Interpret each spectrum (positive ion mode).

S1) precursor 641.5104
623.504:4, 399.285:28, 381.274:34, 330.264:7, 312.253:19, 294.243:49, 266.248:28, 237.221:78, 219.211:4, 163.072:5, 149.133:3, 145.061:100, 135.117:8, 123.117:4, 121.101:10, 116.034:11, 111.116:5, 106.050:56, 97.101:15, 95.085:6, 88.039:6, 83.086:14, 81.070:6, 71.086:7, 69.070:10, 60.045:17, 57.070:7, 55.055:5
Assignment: C36H69N2O7+; most likely C36H68N2O7 as [M+H]+. No structure assigned. Likely class: Carboxylic acids and derivatives. It comes off at 9.8 min.
Fragment ions: m/z 399.285 C21H39N2O5+ | m/z 381.274 C21H37N2O4+ | m/z 330.264 C18H36NO4+ | m/z 312.253 C18H34NO3+ | m/z 294.243 C18H32NO2+ | m/z 266.248 C17H32NO+ | m/z 237.221 C16H29O+ | m/z 163.072 C5H11N2O4+ | m/z 145.061 C5H9N2O3+ | m/z 135.117 C10H15+ | m/z 123.117 C9H15+ | m/z 121.101 C9H13+ | m/z 116.034 C4H6NO3+ | m/z 111.116 C8H15+ | m/z 106.050 C3H8NO3+ | m/z 97.101 C7H13+ | m/z 95.085 C7H11+ | m/z 88.039 C3H6NO2+ | m/z 83.086 C6H11+ | m/z 81.070 C6H9+ | m/z 71.086 C5H11+ | m/z 69.070 C5H9+ | m/z 60.045 C2H6NO+ | m/z 57.070 C4H9+ | m/z 55.055 C4H7+
Candidates for C36H68N2O7 [M+H]+, with the chance of each: CC(C)CCCCCCCCCCCC(=O)OC(CCCCCCCCCCC(C)C)CC(=O)NCC(=O)NC(CO)C(=O)O 10% | Topostin D (D640), CCCCCCCCCCCCCC(CC(=O)NCC(=O)NC(CO)C(=O)O)OC(=O)CCCCCCCCCCCC(C)C 8% | none of these 82%

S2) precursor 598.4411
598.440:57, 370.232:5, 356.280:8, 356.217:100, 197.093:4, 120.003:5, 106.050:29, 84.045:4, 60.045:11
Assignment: Small ions: 106.050 C3H8NO3+, 60.045 C2H6NO+. No formula scored well. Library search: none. It comes off at 10.2 min.

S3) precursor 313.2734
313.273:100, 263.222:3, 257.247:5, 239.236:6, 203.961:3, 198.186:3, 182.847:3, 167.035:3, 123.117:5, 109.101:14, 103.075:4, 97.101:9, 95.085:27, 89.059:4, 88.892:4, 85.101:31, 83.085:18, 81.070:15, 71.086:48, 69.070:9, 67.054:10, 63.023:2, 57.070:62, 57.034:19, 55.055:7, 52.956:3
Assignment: Probably MG 16:0, C19H38O4, as [M+H-H2O]+. It comes off at 11.1 min.
Fragment ions: m/z 313.273 precursor | m/z 257.247 C16H33O2+ | m/z 239.236 C16H31O+ | m/z 123.117 C9H15+ | m/z 109.101 C8H13+ | m/z 103.075 C5H11O2+ | m/z 97.101 C7H13+ | m/z 95.085 C7H11+ | m/z 85.101 C6H13+ | m/z 83.085 C6H11+ | m/z 81.070 C6H9+ | m/z 71.086 C5H11+ | m/z 69.070 C5H9+ | m/z 67.054 C5H7+ | m/z 57.070 C4H9+ | m/z 57.034 C3H5O+ | m/z 55.055 C4H7+

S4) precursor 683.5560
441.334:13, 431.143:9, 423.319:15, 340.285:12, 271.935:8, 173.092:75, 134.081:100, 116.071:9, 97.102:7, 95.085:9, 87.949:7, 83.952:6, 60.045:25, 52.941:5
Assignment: Formula candidates: C39H75N2O7+ (score 0.74, explains 65%). Assuming C39H75N2O7+: main product ions: 340.285 C20H38NO3+, 173.092 C7H13N2O3+, 134.081 C5H12NO3+, 116.071 C5H10NO2+, 97.102 C7H13+, 95.085 C7H11+, 60.045 C2H6NO+. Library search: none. It comes off at 10.4 min.

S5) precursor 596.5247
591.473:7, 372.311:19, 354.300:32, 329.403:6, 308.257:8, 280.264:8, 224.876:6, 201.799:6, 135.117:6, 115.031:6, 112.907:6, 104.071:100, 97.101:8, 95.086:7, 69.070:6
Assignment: Best ion formula, uncertain: C36H70NO5+. It comes off at 10.9 min.
Fragment ions: m/z 372.311 C21H42NO4+ | m/z 354.300 C21H40NO3+ | m/z 135.117 C10H15+ | m/z 97.101 C7H13+ | m/z 95.086 C7H11+ | m/z 69.070 C5H9+

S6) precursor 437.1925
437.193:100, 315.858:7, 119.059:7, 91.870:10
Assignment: Best ion formula, uncertain: C24H30NaO6+. Another ion of the same compound would help confirm this. It comes off at 10.6 min.

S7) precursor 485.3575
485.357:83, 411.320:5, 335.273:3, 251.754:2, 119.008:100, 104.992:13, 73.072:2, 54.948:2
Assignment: Formula candidates: C28H54O2PS+ (score 0.47, explains 72%). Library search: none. It comes off at 10.2 min.

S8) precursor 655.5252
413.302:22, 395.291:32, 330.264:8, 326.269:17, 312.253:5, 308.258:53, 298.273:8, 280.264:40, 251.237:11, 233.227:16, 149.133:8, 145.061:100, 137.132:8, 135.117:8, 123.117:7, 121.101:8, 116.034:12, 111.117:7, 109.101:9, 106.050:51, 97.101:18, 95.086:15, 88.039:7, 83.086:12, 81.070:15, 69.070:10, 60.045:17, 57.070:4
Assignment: C37H71N2O7+; most likely C37H70N2O7 as [M+H]+. No structure assigned. It comes off at 10.0 min.
Fragment ions: m/z 413.302 C22H41N2O5+ | m/z 395.291 C22H39N2O4+ | m/z 330.264 C18H36NO4+ | m/z 326.269 C19H36NO3+ | m/z 312.253 C18H34NO3+ | m/z 308.258 C19H34NO2+ | m/z 298.273 C18H36NO2+ | m/z 280.264 C18H34NO+ | m/z 251.237 C17H31O+ | m/z 233.227 C17H29+ | m/z 149.133 C11H17+ | m/z 145.061 C5H9N2O3+ | m/z 137.132 C10H17+ | m/z 135.117 C10H15+ | m/z 123.117 C9H15+ | m/z 121.101 C9H13+ | m/z 116.034 C4H6NO3+ | m/z 111.117 C8H15+ | m/z 109.101 C8H13+ | m/z 106.050 C3H8NO3+ | m/z 97.101 C7H13+ | m/z 95.086 C7H11+ | m/z 88.039 C3H6NO2+ | m/z 83.086 C6H11+ | m/z 81.070 C6H9+ | m/z 69.070 C5H9+ | m/z 60.045 C2H6NO+ | m/z 57.070 C4H9+
Candidates for C37H70N2O7 [M+H]+, with the chance of each: CC(C)CCCCCCCCCCCC(=O)OC(CCCCCCCCCCCC(C)C)CC(=O)NCC(=O)NC(CO)C(=O)O 30% | NAGlySer 15:0/17:0, CCCCCCCCCCCCCCC(=O)OC(CCCCCCCC)CCCCCCCC(=O)NCC(=O)NC(CO)C(=O)O 3% | none of these 67%

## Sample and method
Source given for the study: environmental samples
Mass spectrometer: Q Exactive
Sample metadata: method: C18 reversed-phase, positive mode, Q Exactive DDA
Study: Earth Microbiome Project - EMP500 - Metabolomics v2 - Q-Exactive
